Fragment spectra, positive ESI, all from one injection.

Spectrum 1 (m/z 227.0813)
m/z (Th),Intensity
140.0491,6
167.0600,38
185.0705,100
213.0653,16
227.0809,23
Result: [M+H]+ of C13H10N2O2, probably methyl 9H-pyrido[3,4-b]indole-3-carboxylate, COC(=O)c1cc2c(cn1)[nH]c1ccccc12. Class: Indoles and derivatives. Collision energy 27.5.
Candidates for C13H10N2O2 [M+H]+, with the chance of each: methyl 9H-pyrido[3,4-b]indole-3-carboxylate, COC(=O)c1cc2c(cn1)[nH]c1ccccc12 73%; COC(=O)c1nccc2c1[nH]c1ccccc12 8%; something else 19%
Annotated peaks: 140.0491 C10H6N+; 167.0600 C11H7N2+ from *c1cc2c(cn1)[nH]c1ccccc12; 185.0705 C11H9N2O+; 213.0653 C12H9N2O2+; 227.0809 C13H11N2O2+ precursor

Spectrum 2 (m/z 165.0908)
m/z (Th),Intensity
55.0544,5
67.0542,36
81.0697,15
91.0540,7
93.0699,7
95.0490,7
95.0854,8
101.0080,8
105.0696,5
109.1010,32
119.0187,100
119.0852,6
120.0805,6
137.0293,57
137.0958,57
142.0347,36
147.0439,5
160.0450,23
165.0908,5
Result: Ion formula C10H13O2+; adduct and structure open. Much of the strong signal is not assigned to this ion. Collision energy 27.5.

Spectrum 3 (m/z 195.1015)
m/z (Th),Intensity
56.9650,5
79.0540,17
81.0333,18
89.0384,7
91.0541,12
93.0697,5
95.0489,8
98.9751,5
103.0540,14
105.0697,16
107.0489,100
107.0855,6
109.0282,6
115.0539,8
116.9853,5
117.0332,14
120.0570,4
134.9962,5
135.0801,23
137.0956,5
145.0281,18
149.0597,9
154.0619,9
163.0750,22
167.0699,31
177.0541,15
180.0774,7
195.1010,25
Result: Ion C11H15O3+, likely [M+H]+ of C11H14O3; structure open. Collision energy 27.5.
Candidates for C11H14O3 [M+H]+, with the chance of each: 2,6-Dimethoxy-4-(1-propenyl)phenol, CC=Cc1cc(OC)c(O)c(OC)c1 31%; COc1cc2c(c(OC)c1O)CCC2 4%; 2,4-dimethoxy-6-[(E)-prop-1-enyl]phenol, CC=Cc1cc(OC)cc(OC)c1O 4%; something else 61%
Annotated peaks: 79.0540 C6H7+; 81.0333 C5H5O+; 89.0384 C7H5+; 91.0541 C7H7+; 93.0697 C7H9+; 95.0489 C6H7O+; 103.0540 C8H7+; 105.0697 C8H9+; 107.0489 C7H7O+; 107.0855 C8H11+; 109.0282 C6H5O2+; 115.0539 C9H7+; 117.0332 C8H5O+; 135.0801 C9H11O+; 137.0956 C9H13O+; 149.0597 C9H9O2+; 163.0750 C10H11O2+; 167.0699 C9H11O3+; 195.1010 C11H15O3+ precursor

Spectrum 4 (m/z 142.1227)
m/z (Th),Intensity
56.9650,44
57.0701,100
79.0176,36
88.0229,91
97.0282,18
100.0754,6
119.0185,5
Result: Ion formula C8H16NO+; adduct and structure open. Much of the strong signal is not assigned to this ion. Collision energy 27.5.

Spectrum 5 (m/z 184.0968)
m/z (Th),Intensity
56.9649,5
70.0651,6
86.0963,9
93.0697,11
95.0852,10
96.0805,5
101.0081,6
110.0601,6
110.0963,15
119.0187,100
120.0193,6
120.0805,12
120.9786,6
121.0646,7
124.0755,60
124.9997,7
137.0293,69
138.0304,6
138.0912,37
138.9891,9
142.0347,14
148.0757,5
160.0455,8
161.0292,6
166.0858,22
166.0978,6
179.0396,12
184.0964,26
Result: Ion formula C9H14NO3+; adduct and structure open. Much of the strong signal is not assigned to this ion. Collision energy 27.5.

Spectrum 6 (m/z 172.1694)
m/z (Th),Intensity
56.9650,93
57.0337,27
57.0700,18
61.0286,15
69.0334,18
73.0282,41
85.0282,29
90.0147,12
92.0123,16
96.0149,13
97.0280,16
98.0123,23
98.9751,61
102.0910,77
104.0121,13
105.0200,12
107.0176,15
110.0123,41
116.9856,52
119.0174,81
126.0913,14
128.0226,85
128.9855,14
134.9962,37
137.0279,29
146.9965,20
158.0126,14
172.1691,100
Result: Ion C10H22NO+, likely [M+H]+ of C10H21NO; structure open. Much of the strong signal is not assigned to this ion. Collision energy 27.5.

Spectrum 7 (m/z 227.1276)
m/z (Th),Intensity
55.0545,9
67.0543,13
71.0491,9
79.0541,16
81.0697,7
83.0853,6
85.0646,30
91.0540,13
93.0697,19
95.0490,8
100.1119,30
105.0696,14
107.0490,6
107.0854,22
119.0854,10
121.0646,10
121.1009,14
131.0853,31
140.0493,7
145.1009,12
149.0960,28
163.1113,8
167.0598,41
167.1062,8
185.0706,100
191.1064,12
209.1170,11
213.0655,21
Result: Ion C12H19O4+, likely [M+H]+ of C12H18O4; structure open. Collision energy 27.5.
Annotated peaks: 55.0545 C4H7+; 67.0543 C5H7+; 71.0491 C4H7O+; 79.0541 C6H7+; 81.0697 C6H9+; 83.0853 C6H11+; 85.0646 C5H9O+; 91.0540 C7H7+; 93.0697 C7H9+; 95.0490 C6H7O+; 105.0696 C8H9+; 107.0490 C7H7O+; 107.0854 C8H11+; 119.0854 C9H11+; 121.0646 C8H9O+; 121.1009 C9H13+; 131.0853 C10H11+; 145.1009 C11H13+; 149.0960 C10H13O+; 163.1113 C11H15O+; 167.1062 C10H15O2+; 191.1064 C12H15O2+; 209.1170 C12H17O3+

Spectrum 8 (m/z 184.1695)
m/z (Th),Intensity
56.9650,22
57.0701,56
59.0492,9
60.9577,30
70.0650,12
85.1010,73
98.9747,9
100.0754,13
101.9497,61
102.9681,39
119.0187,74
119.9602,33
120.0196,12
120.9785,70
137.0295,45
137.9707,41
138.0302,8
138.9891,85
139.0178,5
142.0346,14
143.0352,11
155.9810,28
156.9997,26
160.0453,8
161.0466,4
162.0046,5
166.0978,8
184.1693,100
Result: Ion C11H22NO+, likely [M+H]+ of C11H21NO; structure open. Much of the strong signal is not assigned to this ion. Collision energy 27.5.

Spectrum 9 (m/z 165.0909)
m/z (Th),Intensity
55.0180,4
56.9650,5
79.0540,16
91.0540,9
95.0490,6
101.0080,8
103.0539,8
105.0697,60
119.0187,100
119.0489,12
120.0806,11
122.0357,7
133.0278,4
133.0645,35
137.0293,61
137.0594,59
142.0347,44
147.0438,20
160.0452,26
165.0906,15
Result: Precursor loses C2H4 to 137.0594, CH4O to 133.0645, C2H6O to 119.0489, C2H4O2 to 105.0697. By mass alone: 120.0806 C8H10N+, 105.0697 C8H9+, 103.0539 C8H7+, 95.0490 C6H7O+, 91.0540 C7H7+, 79.0540 C6H7+. Collision energy 27.5.

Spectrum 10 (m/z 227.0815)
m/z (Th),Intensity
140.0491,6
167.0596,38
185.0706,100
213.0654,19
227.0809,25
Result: [M+H]+ of C13H10N2O2, probably methyl 9H-pyrido[3,4-b]indole-3-carboxylate, COC(=O)c1cc2c(cn1)[nH]c1ccccc12. Collision energy 27.5.
Candidates for C13H10N2O2 [M+H]+, with the chance of each: methyl 9H-pyrido[3,4-b]indole-3-carboxylate, COC(=O)c1cc2c(cn1)[nH]c1ccccc12 73%; COC(=O)c1nccc2c1[nH]c1ccccc12 8%; something else 19%
Annotated peaks: 140.0491 C10H6N+; 167.0596 C11H7N2+ from *c1cc2c(cn1)[nH]c1ccccc12; 185.0706 C11H9N2O+; 213.0654 C12H9N2O2+; 227.0809 C13H11N2O2+ precursor

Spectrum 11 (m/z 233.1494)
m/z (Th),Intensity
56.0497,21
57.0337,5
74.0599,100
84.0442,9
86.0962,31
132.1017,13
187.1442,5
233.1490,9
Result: Ion C10H21N2O4+, likely [M+H]+ of C10H20N2O4; structure open. Collision energy 27.5.
Candidates for C10H20N2O4 [M+H]+, with the chance of each: Threonylleucine, CC(C)CC(NC(=O)C(N)C(C)O)C(=O)O 30%; Thr-Ile, CCC(C)C(NC(=O)C(N)C(C)O)C(=O)O 10%; something else 60%
Annotated peaks: 56.0497 C3H6N+; 57.0337 C3H5O+; 74.0599 C3H8NO+; 84.0442 C4H6NO+; 86.0962 C5H12N+; 132.1017 C6H14NO2+; 187.1442 C9H19N2O2+; 233.1490 C10H21N2O4+ precursor

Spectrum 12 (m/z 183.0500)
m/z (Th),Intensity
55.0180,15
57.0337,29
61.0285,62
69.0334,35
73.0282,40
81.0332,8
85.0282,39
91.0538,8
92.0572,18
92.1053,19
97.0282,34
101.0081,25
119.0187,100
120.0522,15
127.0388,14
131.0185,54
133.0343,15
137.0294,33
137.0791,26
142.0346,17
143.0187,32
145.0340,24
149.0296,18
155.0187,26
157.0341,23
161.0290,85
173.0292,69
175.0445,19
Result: Precursor loses C2H4 to 155.0187. By mass alone: 73.0282 C3H5O2+, 61.0285 C2H5O2+. Collision energy 27.5.

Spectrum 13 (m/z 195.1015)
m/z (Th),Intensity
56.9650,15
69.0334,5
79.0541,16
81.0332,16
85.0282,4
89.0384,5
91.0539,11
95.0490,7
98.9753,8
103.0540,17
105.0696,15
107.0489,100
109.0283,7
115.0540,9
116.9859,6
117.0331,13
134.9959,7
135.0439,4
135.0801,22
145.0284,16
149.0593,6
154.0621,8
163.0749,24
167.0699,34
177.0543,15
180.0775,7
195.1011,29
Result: Ion C11H15O3+, likely [M+H]+ of C11H14O3; structure open. Collision energy 27.5.
Candidates for C11H14O3 [M+H]+, with the chance of each: 2,6-Dimethoxy-4-(1-propenyl)phenol, CC=Cc1cc(OC)c(O)c(OC)c1 31%; COc1cc2c(c(OC)c1O)CCC2 4%; 2,4-dimethoxy-6-[(E)-prop-1-enyl]phenol, CC=Cc1cc(OC)cc(OC)c1O 4%; something else 61%
Annotated peaks: 69.0334 C4H5O+; 79.0541 C6H7+; 81.0332 C5H5O+; 85.0282 C4H5O2+; 89.0384 C7H5+; 91.0539 C7H7+; 95.0490 C6H7O+; 103.0540 C8H7+; 105.0696 C8H9+; 107.0489 C7H7O+; 109.0283 C6H5O2+; 115.0540 C9H7+; 117.0331 C8H5O+; 135.0439 C8H7O2+; 135.0801 C9H11O+; 149.0593 C9H9O2+; 163.0749 C10H11O2+; 167.0699 C9H11O3+; 195.1011 C11H15O3+ precursor

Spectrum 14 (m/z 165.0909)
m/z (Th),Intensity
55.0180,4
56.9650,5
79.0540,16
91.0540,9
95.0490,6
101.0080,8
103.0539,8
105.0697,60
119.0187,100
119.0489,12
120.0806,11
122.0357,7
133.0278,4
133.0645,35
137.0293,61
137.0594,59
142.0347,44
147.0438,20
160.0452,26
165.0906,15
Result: Precursor loses C2H4 to 137.0594, CH4O to 133.0645, C2H6O to 119.0489, C2H4O2 to 105.0697. By mass alone: 120.0806 C8H10N+, 105.0697 C8H9+, 103.0539 C8H7+, 95.0490 C6H7O+, 91.0540 C7H7+, 79.0540 C6H7+. Collision energy 27.5.

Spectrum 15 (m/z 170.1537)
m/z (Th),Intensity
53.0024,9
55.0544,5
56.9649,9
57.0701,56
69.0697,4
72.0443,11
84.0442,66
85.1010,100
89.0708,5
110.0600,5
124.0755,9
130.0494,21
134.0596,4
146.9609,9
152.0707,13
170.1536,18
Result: Ion C10H20NO+, likely [M+H]+ of C10H19NO; structure open. Collision energy 27.5.
Annotated peaks: 53.0024 C3HO+; 55.0544 C4H7+; 57.0701 C4H9+; 69.0697 C5H9+; 72.0443 C3H6NO+; 84.0442 C4H6NO+; 85.1010 C6H13+; 170.1536 C10H20NO+ precursor

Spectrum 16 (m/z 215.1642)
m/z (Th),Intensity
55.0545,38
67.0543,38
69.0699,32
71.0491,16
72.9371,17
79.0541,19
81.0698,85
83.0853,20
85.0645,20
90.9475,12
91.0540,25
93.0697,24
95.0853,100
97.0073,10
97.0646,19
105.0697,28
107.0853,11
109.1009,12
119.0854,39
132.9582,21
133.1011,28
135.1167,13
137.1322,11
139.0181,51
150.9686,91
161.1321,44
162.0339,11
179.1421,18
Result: Ion C12H23O3+, likely [M+H]+ of C12H22O3; structure open. Collision energy 27.5.
Annotated peaks: 55.0545 C4H7+; 67.0543 C5H7+; 69.0699 C5H9+; 71.0491 C4H7O+; 79.0541 C6H7+; 81.0698 C6H9+; 83.0853 C6H11+; 85.0645 C5H9O+; 91.0540 C7H7+; 93.0697 C7H9+; 95.0853 C7H11+; 97.0646 C6H9O+; 105.0697 C8H9+; 107.0853 C8H11+; 109.1009 C8H13+; 119.0854 C9H11+; 133.1011 C10H13+; 135.1167 C10H15+; 137.1322 C10H17+; 161.1321 C12H17+; 179.1421 C12H19O+

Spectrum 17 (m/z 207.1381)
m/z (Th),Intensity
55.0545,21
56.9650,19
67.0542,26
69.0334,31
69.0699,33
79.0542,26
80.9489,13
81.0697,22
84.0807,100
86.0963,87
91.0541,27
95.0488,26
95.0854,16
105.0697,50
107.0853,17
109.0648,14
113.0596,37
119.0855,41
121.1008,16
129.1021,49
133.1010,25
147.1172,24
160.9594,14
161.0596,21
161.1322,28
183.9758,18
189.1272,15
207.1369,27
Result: Precursor loses H2O to 189.1272, CH2O2 to 161.1322, C2H4O2 to 147.1172. By mass alone: 161.1322 C12H17+, 133.1010 C10H13+, 121.1008 C9H13+, 119.0855 C9H11+, 113.0596 C6H9O2+, 109.0648 C7H9O+, 107.0853 C8H11+, 105.0697 C8H9+, 95.0854 C7H11+, 95.0488 C6H7O+, 91.0541 C7H7+, 86.0963 C5H12N+, 84.0807 C5H10N+, 81.0697 C6H9+, 79.0542 C6H7+, 69.0699 C5H9+, 69.0334 C4H5O+, 67.0542 C5H7+, 55.0545 C4H7+. Commonly read as 91.0541 (benzyl or tropylium), 86.0963 (leucine or isoleucine immonium), 84.0807 (lysine or pipecolate immonium), though other structures fit. Collision energy 27.5.

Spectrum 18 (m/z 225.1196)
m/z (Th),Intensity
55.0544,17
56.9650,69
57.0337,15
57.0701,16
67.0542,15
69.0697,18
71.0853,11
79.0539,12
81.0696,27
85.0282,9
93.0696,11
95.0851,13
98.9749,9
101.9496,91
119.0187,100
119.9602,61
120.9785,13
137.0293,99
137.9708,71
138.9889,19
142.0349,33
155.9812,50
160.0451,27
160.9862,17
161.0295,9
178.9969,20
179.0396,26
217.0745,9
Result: By mass alone: 95.0851 C7H11+, 85.0282 C4H5O2+, 81.0696 C6H9+, 71.0853 C5H11+, 69.0697 C5H9+, 67.0542 C5H7+, 57.0701 C4H9+, 57.0337 C3H5O+, 55.0544 C4H7+. Collision energy 27.5.

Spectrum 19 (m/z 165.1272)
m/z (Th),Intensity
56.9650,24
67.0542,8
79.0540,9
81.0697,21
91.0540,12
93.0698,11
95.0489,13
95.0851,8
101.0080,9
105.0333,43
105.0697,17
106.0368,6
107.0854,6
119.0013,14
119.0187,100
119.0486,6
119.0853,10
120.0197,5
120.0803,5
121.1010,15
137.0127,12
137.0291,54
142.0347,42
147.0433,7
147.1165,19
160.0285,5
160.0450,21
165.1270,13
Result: Ion formula C11H17O+; adduct and structure open. Much of the strong signal is not assigned to this ion. Collision energy 27.5.

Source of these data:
Organism listed for the study: Manihot esculenta
Acquired on: Q Exactive
Dataset: Reference metabolome of Manihot esculenta, several tissues, redundant spectra removed
